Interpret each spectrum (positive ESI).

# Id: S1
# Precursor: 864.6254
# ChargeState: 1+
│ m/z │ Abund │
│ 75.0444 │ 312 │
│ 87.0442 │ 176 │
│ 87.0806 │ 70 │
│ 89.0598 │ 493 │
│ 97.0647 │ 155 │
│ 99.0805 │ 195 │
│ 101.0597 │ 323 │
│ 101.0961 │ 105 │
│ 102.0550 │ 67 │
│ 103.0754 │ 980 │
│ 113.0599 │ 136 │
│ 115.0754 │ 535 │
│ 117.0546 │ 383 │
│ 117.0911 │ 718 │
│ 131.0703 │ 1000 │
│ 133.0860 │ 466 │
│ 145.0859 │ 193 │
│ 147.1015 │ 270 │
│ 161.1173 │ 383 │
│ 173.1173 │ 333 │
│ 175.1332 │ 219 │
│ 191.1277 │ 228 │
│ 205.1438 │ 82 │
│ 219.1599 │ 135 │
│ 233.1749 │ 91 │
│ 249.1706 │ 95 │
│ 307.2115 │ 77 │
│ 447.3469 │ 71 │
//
Likely formula C42H86O16 ([M+NH4]+, ion C42H90NO16+). Estimated probability 0.77. Retention 9.7 min.
Peak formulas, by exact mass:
  m/z 447.3469 C28H47O4+
  m/z 307.2115 C15H31O6+
  m/z 249.1706 C12H25O5+
  m/z 233.1749 C12H25O4+
  m/z 219.1599 C11H23O4+
  m/z 205.1438 C10H21O4+
  m/z 191.1277 C9H19O4+
  m/z 175.1332 C9H19O3+
  m/z 173.1173 C9H17O3+
  m/z 161.1173 C8H17O3+
  m/z 147.1015 C7H15O3+
  m/z 145.0859 C7H13O3+
  m/z 133.0860 C6H13O3+
  m/z 131.0703 C6H11O3+
  m/z 117.0911 C6H13O2+
  m/z 117.0546 C5H9O3+
  m/z 115.0754 C6H11O2+
  m/z 113.0599 C6H9O2+
  m/z 103.0754 C5H11O2+
  m/z 101.0961 C6H13O+
  m/z 101.0597 C5H9O2+
  m/z 99.0805 C6H11O+
  m/z 97.0647 C6H9O+
  m/z 89.0598 C4H9O2+
  m/z 87.0806 C5H11O+
  m/z 87.0442 C4H7O2+
  m/z 75.0444 C3H7O2+

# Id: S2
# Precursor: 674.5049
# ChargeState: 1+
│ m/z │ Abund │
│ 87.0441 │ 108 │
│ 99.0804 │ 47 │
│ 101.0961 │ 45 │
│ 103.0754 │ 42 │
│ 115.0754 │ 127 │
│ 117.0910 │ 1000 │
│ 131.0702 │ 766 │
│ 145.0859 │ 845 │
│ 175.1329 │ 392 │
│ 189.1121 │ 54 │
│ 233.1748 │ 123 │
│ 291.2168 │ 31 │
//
Tentatively PPG (11), CC(O)COC(C)COC(C)COC(C)COC(C)COC(C)COC(C)COC(C)COC(C)COC(C)COC(C)CO (C33H68O12, [M+NH4]+). Estimated probability 0.69. Retention 9.5 min.
Peak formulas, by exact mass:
  m/z 233.1748 C12H25O4+
  m/z 189.1121 C9H17O4+
  m/z 175.1329 C9H19O3+
  m/z 145.0859 C7H13O3+
  m/z 131.0702 C6H11O3+
  m/z 117.0910 C6H13O2+
  m/z 115.0754 C6H11O2+
  m/z 103.0754 C5H11O2+
  m/z 101.0961 C6H13O+
  m/z 99.0804 C6H11O+
  m/z 87.0441 C4H7O2+
Structure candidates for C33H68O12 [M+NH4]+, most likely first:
  PPG (11), CC(O)COC(C)COC(C)COC(C)COC(C)COC(C)COC(C)COC(C)COC(C)COC(C)COC(C)CO, p=0.69
  not listed, p=0.31

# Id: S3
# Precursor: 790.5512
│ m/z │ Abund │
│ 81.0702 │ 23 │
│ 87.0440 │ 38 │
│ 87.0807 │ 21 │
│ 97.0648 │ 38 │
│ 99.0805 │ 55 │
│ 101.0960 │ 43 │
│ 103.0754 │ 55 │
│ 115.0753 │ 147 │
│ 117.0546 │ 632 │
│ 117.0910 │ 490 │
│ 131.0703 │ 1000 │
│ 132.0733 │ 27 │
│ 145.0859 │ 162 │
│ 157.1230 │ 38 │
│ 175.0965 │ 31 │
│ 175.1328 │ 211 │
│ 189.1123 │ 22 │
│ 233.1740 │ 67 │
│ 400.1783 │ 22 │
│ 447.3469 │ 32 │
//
Tentative composition C38H80NO15+. This spectrum alone may not be enough to confirm it. Estimated probability 0.56. Retention 10.2 min.
Peak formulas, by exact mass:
  m/z 233.1740 C12H25O4+
  m/z 175.1328 C9H19O3+
  m/z 145.0859 C7H13O3+
  m/z 131.0703 C6H11O3+
  m/z 117.0910 C6H13O2+
  m/z 117.0546 C5H9O3+
  m/z 115.0753 C6H11O2+
  m/z 103.0754 C5H11O2+
  m/z 101.0960 C6H13O+
  m/z 99.0805 C6H11O+

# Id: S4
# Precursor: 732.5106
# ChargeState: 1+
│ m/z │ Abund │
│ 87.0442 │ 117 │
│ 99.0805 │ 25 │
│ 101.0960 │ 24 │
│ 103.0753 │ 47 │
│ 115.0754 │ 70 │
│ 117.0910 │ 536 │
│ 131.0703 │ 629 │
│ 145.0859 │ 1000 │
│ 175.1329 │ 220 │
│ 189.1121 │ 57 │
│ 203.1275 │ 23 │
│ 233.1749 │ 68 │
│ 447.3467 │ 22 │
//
Ranked ion formulas (unconfirmed): C35H74NO14+ 0.53. The first would be C35H70O14 as [M+NH4]+. Assuming C35H74NO14+: main product ions: 233.1749 C12H25O4+, 189.1121 C9H17O4+, 175.1329 C9H19O3+, 145.0859 C7H13O3+, 131.0703 C6H11O3+, 117.0910 C6H13O2+, 115.0754 C6H11O2+, 103.0753 C5H11O2+, 87.0442 C4H7O2+. Retention 9.8 min.

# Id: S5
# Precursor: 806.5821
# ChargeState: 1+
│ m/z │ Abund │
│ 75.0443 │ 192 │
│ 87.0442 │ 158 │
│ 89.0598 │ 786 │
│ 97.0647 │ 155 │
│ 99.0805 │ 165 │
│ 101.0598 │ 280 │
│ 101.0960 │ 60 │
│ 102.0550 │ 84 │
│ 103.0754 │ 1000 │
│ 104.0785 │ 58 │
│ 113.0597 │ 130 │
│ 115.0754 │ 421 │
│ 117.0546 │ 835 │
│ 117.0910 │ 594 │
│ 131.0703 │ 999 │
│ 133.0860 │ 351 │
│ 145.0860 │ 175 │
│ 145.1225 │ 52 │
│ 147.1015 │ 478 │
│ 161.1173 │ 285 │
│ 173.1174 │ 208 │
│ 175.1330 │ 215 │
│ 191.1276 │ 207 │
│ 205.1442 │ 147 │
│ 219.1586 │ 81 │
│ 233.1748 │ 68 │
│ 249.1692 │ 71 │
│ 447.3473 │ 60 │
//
Tentative composition C39H84NO15+. Estimated probability 0.65. Retention 9.5 min.
Peak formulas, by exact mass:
  m/z 249.1692 C12H25O5+
  m/z 233.1748 C12H25O4+
  m/z 219.1586 C11H23O4+
  m/z 205.1442 C10H21O4+
  m/z 191.1276 C9H19O4+
  m/z 175.1330 C9H19O3+
  m/z 173.1174 C9H17O3+
  m/z 161.1173 C8H17O3+
  m/z 147.1015 C7H15O3+
  m/z 145.1225 C8H17O2+
  m/z 145.0860 C7H13O3+
  m/z 133.0860 C6H13O3+
  m/z 131.0703 C6H11O3+
  m/z 117.0910 C6H13O2+
  m/z 117.0546 C5H9O3+
  m/z 115.0754 C6H11O2+
  m/z 113.0597 C6H9O2+
  m/z 103.0754 C5H11O2+
  m/z 101.0960 C6H13O+
  m/z 101.0598 C5H9O2+
  m/z 99.0805 C6H11O+
  m/z 97.0647 C6H9O+
  m/z 89.0598 C4H9O2+
  m/z 87.0442 C4H7O2+
  m/z 75.0443 C3H7O2+

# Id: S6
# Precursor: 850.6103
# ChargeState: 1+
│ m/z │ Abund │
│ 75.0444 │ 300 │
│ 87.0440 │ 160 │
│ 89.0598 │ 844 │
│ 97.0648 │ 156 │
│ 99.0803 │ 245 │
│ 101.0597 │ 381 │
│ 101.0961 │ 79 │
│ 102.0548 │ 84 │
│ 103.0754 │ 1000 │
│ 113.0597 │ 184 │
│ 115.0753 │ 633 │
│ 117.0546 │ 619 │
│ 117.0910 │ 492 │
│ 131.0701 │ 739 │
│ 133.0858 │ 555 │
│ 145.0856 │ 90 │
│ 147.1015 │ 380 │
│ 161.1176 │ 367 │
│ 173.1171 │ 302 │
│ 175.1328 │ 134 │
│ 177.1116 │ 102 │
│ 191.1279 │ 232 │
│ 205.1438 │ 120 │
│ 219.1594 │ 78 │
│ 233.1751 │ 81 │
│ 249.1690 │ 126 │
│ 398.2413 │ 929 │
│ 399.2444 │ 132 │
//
Tentative composition C41H88NO16+. Estimated probability 0.64. Retention 9.4 min.
Peak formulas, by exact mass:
  m/z 249.1690 C12H25O5+
  m/z 233.1751 C12H25O4+
  m/z 219.1594 C11H23O4+
  m/z 205.1438 C10H21O4+
  m/z 191.1279 C9H19O4+
  m/z 177.1116 C8H17O4+
  m/z 175.1328 C9H19O3+
  m/z 173.1171 C9H17O3+
  m/z 161.1176 C8H17O3+
  m/z 147.1015 C7H15O3+
  m/z 145.0856 C7H13O3+
  m/z 133.0858 C6H13O3+
  m/z 131.0701 C6H11O3+
  m/z 117.0910 C6H13O2+
  m/z 117.0546 C5H9O3+
  m/z 115.0753 C6H11O2+
  m/z 113.0597 C6H9O2+
  m/z 103.0754 C5H11O2+
  m/z 101.0961 C6H13O+
  m/z 101.0597 C5H9O2+
  m/z 99.0803 C6H11O+
  m/z 97.0648 C6H9O+
  m/z 89.0598 C4H9O2+
  m/z 87.0440 C4H7O2+
  m/z 75.0444 C3H7O2+

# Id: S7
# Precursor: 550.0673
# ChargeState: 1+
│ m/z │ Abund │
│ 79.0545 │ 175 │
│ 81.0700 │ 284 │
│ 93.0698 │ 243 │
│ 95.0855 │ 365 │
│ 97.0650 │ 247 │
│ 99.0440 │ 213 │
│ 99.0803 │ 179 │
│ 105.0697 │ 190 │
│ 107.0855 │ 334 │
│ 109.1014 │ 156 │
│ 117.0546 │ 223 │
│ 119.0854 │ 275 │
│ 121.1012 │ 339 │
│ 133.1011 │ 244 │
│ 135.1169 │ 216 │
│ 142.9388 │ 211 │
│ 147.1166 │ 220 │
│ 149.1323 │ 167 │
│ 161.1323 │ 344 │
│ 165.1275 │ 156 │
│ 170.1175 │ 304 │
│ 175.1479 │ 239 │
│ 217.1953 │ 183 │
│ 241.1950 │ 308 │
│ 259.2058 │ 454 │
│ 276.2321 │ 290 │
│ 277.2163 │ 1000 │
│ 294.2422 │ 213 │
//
Low-mass fragments fit 170.1175 C9H16NO2+, 165.1275 C11H17O+, 161.1323 C12H17+, 149.1323 C11H17+, 147.1166 C11H15+, 135.1169 C10H15+, 133.1011 C10H13+, 121.1012 C9H13+, 119.0854 C9H11+, 117.0546 C5H9O3+, 109.1014 C8H13+, 107.0855 C8H11+, 105.0697 C8H9+, 99.0803 C6H11O+, 99.0440 C5H7O2+, 97.0650 C6H9O+, 95.0855 C7H11+, 93.0698 C7H9+, 81.0700 C6H9+, 79.0545 C6H7+. Retention 10.1 min.

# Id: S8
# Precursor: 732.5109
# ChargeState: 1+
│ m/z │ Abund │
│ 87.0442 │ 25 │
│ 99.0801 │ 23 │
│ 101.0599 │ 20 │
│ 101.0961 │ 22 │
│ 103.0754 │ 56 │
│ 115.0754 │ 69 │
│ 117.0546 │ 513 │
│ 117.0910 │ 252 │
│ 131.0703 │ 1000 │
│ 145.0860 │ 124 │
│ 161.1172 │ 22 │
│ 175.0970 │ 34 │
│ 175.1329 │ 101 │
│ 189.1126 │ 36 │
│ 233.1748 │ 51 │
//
Ranked ion formulas (unconfirmed): C35H74NO14+ 0.56. The first would be C35H70O14 as [M+NH4]+. Assuming C35H74NO14+: main product ions: 233.1748 C12H25O4+, 175.1329 C9H19O3+, 145.0860 C7H13O3+, 131.0703 C6H11O3+, 117.0910 C6H13O2+, 117.0546 C5H9O3+, 115.0754 C6H11O2+, 103.0754 C5H11O2+. Retention 9.9 min.

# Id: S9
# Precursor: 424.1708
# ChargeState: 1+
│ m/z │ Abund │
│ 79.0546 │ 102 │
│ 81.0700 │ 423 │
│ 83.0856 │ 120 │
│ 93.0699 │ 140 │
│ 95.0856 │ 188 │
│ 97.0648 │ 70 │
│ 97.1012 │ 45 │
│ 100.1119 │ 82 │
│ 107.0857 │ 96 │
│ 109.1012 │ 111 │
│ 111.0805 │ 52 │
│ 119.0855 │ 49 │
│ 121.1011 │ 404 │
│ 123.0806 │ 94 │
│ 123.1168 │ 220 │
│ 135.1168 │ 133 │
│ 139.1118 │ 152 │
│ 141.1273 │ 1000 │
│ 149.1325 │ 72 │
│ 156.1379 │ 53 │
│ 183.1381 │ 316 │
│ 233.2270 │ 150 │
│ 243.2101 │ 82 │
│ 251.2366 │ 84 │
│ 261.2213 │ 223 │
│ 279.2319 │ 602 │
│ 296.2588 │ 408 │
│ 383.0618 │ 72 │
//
Low-mass fragments fit 156.1379 C9H18NO+, 149.1325 C11H17+, 141.1273 C9H17O+, 139.1118 C9H15O+, 135.1168 C10H15+, 123.1168 C9H15+, 123.0806 C8H11O+, 121.1011 C9H13+, 111.0805 C7H11O+, 109.1012 C8H13+, 107.0857 C8H11+, 100.1119 C6H14N+, 97.0648 C6H9O+, 95.0856 C7H11+, 93.0699 C7H9+, 83.0856 C6H11+, 81.0700 C6H9+, 79.0546 C6H7+. Retention 10.1 min.

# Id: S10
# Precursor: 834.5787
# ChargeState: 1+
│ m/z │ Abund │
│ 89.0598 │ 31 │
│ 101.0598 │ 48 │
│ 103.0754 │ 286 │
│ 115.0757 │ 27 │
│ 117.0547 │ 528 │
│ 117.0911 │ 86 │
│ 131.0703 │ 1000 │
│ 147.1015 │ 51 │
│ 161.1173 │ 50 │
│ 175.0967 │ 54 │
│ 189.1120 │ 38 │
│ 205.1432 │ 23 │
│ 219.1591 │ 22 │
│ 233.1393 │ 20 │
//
Low-mass fragments fit 147.1015 C7H15O3+, 131.0703 C6H11O3+, 117.0911 C6H13O2+, 117.0547 C5H9O3+, 103.0754 C5H11O2+. Retention 9.7 min.

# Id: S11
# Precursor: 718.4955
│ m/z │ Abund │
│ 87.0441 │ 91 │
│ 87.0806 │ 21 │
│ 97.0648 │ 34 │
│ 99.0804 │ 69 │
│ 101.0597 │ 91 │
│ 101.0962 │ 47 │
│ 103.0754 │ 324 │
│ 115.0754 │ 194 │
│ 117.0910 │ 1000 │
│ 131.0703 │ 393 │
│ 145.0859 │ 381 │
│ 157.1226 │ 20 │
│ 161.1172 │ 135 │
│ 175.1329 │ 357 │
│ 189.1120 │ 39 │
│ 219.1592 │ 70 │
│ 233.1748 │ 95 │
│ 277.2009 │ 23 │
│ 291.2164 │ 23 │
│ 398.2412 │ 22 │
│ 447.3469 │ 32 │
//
Low-mass fragments fit 161.1172 C8H17O3+, 145.0859 C7H13O3+, 131.0703 C6H11O3+, 117.0910 C6H13O2+, 115.0754 C6H11O2+, 103.0754 C5H11O2+, 101.0597 C5H9O2+, 99.0804 C6H11O+, 87.0441 C4H7O2+. Ranked ion formulas (unconfirmed): C34H72NO14+ 0.17. Retention 9.5 min.

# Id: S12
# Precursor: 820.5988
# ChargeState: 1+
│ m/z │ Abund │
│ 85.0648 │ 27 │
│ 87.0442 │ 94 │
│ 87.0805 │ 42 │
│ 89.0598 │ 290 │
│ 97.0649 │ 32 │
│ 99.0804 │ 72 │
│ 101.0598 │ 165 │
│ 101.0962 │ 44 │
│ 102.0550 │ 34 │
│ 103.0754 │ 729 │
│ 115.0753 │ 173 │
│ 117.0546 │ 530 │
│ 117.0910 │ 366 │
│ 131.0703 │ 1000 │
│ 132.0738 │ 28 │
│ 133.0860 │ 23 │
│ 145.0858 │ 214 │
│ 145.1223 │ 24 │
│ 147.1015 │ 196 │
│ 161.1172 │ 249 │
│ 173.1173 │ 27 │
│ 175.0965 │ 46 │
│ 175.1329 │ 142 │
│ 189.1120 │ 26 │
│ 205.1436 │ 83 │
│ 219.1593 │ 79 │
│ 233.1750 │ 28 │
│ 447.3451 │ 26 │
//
Tentative composition C40H86NO15+. Estimated probability 0.53. Retention 9.8 min.
Peak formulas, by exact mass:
  m/z 219.1593 C11H23O4+
  m/z 205.1436 C10H21O4+
  m/z 175.1329 C9H19O3+
  m/z 175.0965 C8H15O4+
  m/z 161.1172 C8H17O3+
  m/z 147.1015 C7H15O3+
  m/z 145.0858 C7H13O3+
  m/z 131.0703 C6H11O3+
  m/z 117.0910 C6H13O2+
  m/z 117.0546 C5H9O3+
  m/z 115.0753 C6H11O2+
  m/z 103.0754 C5H11O2+
  m/z 101.0962 C6H13O+
  m/z 101.0598 C5H9O2+
  m/z 99.0804 C6H11O+
  m/z 89.0598 C4H9O2+
  m/z 87.0805 C5H11O+
  m/z 87.0442 C4H7O2+
Structure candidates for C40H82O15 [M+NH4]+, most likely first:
  CC(CO)OCC(C)OCC(C)OCC(C)OCC(C)OCC(C)OCC(C)OCC(C)OCC(C)OCC(C)OCC(C)OCC(C)OCCOCCO (in silico), p=0.10
  not listed, p=0.90

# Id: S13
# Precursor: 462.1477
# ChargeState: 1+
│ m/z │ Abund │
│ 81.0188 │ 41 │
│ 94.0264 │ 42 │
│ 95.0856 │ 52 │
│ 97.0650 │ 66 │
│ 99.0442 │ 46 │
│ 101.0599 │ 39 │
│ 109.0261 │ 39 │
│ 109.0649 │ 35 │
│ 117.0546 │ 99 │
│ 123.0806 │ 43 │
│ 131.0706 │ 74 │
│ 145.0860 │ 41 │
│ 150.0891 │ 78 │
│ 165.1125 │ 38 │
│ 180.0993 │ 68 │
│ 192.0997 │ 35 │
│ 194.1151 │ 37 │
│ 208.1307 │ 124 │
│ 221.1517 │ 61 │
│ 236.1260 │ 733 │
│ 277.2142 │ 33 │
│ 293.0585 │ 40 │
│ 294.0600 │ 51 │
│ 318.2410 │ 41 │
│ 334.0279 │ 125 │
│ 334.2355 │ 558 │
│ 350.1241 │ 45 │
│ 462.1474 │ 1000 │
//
Low-mass fragments fit 165.1125 C7H17O4+, 145.0860 C7H13O3+, 131.0706 C6H11O3+, 123.0806 C8H11O+, 117.0546 C5H9O3+, 101.0599 C5H9O2+, 99.0442 C5H7O2+, 97.0650 C6H9O+, 95.0856 C7H11+. Retention 10.2 min.

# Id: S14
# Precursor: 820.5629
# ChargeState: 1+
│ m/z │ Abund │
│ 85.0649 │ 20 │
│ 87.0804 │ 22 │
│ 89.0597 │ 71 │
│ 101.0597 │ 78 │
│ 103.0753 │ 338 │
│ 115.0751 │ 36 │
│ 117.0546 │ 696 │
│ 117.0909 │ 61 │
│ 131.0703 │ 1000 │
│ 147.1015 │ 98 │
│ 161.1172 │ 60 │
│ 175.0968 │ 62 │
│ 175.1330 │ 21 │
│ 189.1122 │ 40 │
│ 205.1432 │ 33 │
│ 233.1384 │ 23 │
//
Low-mass fragments fit 161.1172 C8H17O3+, 147.1015 C7H15O3+, 131.0703 C6H11O3+, 117.0909 C6H13O2+, 117.0546 C5H9O3+, 103.0753 C5H11O2+, 101.0597 C5H9O2+, 89.0597 C4H9O2+. Retention 9.4 min.

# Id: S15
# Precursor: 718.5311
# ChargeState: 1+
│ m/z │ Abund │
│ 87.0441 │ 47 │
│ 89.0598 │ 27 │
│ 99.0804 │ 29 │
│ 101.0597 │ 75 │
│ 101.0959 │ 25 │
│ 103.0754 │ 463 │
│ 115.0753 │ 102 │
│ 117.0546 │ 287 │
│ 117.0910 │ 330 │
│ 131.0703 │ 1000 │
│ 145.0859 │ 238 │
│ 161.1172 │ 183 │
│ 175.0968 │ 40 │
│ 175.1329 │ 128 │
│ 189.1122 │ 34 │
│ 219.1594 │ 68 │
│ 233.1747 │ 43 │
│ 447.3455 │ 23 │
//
Likely formula C35H72O13 ([M+NH4]+, ion C35H76NO13+). Estimated probability 0.84. Retention 9.6 min.
Peak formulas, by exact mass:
  m/z 233.1747 C12H25O4+
  m/z 219.1594 C11H23O4+
  m/z 175.1329 C9H19O3+
  m/z 175.0968 C8H15O4+
  m/z 161.1172 C8H17O3+
  m/z 145.0859 C7H13O3+
  m/z 131.0703 C6H11O3+
  m/z 117.0910 C6H13O2+
  m/z 117.0546 C5H9O3+
  m/z 115.0753 C6H11O2+
  m/z 103.0754 C5H11O2+
  m/z 101.0597 C5H9O2+
  m/z 87.0441 C4H7O2+
Structure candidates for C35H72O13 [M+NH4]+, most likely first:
  CC(O)COC(C)COC(C)COC(C)COC(C)COC(C)COC(C)COC(C)COC(C)COC(C)COC(C)COCCO (in silico), p=0.13
  CC(CO)OCC(C)OCC(C)OCC(C)OCC(C)OCC(C)OCC(C)OCC(C)OCC(C)OCC(C)OCC(C)OCCO (in silico), p=0.05
  not listed, p=0.82

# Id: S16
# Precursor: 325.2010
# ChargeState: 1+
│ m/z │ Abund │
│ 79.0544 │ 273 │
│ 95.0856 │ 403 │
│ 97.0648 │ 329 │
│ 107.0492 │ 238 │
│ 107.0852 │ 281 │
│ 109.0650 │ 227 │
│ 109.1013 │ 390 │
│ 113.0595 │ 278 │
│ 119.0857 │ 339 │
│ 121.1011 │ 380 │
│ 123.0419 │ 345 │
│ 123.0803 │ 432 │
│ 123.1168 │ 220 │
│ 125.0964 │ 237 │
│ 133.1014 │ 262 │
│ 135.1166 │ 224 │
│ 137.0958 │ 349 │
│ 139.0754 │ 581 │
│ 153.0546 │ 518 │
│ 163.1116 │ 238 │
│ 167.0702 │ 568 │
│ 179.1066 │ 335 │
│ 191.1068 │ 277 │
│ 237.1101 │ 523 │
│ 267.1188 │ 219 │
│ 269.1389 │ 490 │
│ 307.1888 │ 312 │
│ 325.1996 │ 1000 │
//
Likely formula C18H28O5 ([M+H]+, ion C18H29O5+). Estimated probability 0.83. Retention 9.9 min.
Peak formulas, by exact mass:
  m/z 325.1996 C18H29O5+ (precursor)
  m/z 269.1389 C14H21O5+ (loss of C4H8)
  m/z 191.1068 C12H15O2+
  m/z 179.1066 C11H15O2+
  m/z 167.0702 C9H11O3+
  m/z 163.1116 C11H15O+
  m/z 153.0546 C8H9O3+
  m/z 139.0754 C8H11O2+
  m/z 137.0958 C9H13O+
  m/z 135.1166 C10H15+
  m/z 133.1014 C10H13+
  m/z 125.0964 C8H13O+
  m/z 123.1168 C9H15+
  m/z 123.0803 C8H11O+
  m/z 121.1011 C9H13+
  m/z 119.0857 C9H11+
  m/z 113.0595 C6H9O2+
  m/z 109.1013 C8H13+
  m/z 109.0650 C7H9O+
  m/z 107.0852 C8H11+
  m/z 107.0492 C7H7O+
  m/z 97.0648 C6H9O+
  m/z 95.0856 C7H11+
  m/z 79.0544 C6H7+

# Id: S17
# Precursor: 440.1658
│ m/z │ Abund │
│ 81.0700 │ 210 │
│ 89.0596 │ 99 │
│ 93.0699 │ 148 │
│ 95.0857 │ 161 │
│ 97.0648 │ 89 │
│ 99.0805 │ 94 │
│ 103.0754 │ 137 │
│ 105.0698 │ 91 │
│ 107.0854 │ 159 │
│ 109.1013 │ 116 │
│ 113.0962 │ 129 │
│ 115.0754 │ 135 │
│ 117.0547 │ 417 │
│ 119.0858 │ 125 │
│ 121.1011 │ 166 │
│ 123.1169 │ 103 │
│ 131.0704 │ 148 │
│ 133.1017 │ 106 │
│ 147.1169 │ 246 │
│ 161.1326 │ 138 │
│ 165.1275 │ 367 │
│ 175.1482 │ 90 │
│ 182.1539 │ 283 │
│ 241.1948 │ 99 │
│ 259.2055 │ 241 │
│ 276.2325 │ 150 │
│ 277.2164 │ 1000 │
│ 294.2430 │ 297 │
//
Tentative composition C22H31ClNO4S+. Estimated probability 0.53. Retention 9.7 min.
Peak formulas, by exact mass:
  m/z 277.2164 C18H29O2+
  m/z 276.2325 C18H30NO+
  m/z 259.2055 C18H27O+
  m/z 241.1948 C18H25+
  m/z 182.1539 C11H20NO+
  m/z 175.1482 C13H19+
  m/z 165.1275 C11H17O+
  m/z 161.1326 C12H17+
  m/z 147.1169 C11H15+
  m/z 133.1017 C10H13+
  m/z 131.0704 C6H11O3+
  m/z 123.1169 C9H15+
  m/z 121.1011 C9H13+
  m/z 119.0858 C9H11+
  m/z 117.0547 C5H9O3+
  m/z 115.0754 C6H11O2+
  m/z 113.0962 C7H13O+
  m/z 109.1013 C8H13+
  m/z 107.0854 C8H11+
  m/z 105.0698 C8H9+
  m/z 103.0754 C5H11O2+
  m/z 99.0805 C6H11O+
  m/z 97.0648 C6H9O+
  m/z 95.0857 C7H11+
  m/z 93.0699 C7H9+
  m/z 81.0700 C6H9+
Structure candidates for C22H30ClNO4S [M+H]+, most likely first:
  Cc1cc(Cl)ccc1S(=O)(=O)NCC1C2CCC(CC2)C1C=CCCCC(=O)O, p=0.11
  not listed, p=0.89

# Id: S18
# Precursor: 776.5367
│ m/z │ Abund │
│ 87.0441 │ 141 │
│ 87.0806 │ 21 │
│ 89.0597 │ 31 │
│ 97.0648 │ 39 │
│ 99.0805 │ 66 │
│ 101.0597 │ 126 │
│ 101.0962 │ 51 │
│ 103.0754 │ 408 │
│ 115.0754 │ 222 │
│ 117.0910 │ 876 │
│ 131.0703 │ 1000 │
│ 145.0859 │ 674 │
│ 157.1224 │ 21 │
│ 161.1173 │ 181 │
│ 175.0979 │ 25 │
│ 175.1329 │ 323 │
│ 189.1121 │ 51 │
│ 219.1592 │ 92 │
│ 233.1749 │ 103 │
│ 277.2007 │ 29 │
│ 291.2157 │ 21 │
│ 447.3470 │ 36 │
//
Low-mass fragments fit 161.1173 C8H17O3+, 145.0859 C7H13O3+, 131.0703 C6H11O3+, 117.0910 C6H13O2+, 115.0754 C6H11O2+, 103.0754 C5H11O2+, 101.0962 C6H13O+, 101.0597 C5H9O2+, 99.0805 C6H11O+, 87.0441 C4H7O2+. Retention 9.8 min.

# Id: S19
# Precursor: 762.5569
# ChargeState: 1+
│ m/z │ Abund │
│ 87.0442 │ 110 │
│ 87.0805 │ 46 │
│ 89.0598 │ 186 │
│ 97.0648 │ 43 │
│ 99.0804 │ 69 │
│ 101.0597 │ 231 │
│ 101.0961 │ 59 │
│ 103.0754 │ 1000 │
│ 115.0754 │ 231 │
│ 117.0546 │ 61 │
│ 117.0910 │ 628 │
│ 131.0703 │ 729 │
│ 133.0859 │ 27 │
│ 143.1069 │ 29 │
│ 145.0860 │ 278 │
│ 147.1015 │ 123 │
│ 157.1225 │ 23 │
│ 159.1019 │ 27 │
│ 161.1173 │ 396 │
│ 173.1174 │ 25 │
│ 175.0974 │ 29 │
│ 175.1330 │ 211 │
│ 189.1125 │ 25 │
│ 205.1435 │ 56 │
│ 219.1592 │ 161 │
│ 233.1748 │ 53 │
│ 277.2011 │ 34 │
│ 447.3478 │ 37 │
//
Low-mass fragments fit 161.1173 C8H17O3+, 147.1015 C7H15O3+, 145.0860 C7H13O3+, 131.0703 C6H11O3+, 117.0910 C6H13O2+, 117.0546 C5H9O3+, 115.0754 C6H11O2+, 103.0754 C5H11O2+, 101.0961 C6H13O+, 101.0597 C5H9O2+, 99.0804 C6H11O+, 89.0598 C4H9O2+, 87.0442 C4H7O2+. Retention 9.5 min.

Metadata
Source given for the study: environmental samples
Acquired on: Q Exactive
Preparation in this study: Seawater filtered (0.2 um Sterivex), acidified to pH 2, extracted on PPL cartridges, eluted with methanol; analysed by UHPLC-Q Exactive orbitrap LC-MS/MS.
Sample metadata: setting: dark incubation experiment; material: seawater dissolved organic matter extract; extract: PPL solid-phase extraction, methanol eluate
Project: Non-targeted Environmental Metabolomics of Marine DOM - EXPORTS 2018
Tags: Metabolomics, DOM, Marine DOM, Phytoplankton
